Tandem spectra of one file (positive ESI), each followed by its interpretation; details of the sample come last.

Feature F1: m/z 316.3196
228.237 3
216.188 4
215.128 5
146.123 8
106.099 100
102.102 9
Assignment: Best ion formula, uncertain: C19H42NO2+. This scan alone may not settle the call. Some main peaks are unassigned, so the spectrum may be mixed. Elutes at 11.3 min.

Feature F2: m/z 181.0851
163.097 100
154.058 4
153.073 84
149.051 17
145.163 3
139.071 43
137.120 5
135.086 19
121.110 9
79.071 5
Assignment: Best ion formula, uncertain: C10H13O3+. This scan alone may not settle the call. Some main peaks are unassigned, so the spectrum may be mixed. Elutes at 11.3 min.

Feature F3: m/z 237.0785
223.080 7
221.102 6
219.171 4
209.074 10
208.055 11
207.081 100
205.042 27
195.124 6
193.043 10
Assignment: Reads as siloxane background ion. This scan alone may not settle the call. Elutes at 11.3 min.

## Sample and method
Sample origin: Homo sapiens
Acquired on: LTQ Orbitrap Velos (Thermo Scientific)
Material: maternal plasma
Data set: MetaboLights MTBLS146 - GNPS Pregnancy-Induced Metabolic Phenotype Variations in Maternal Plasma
Tags: Homo sapiens
Repository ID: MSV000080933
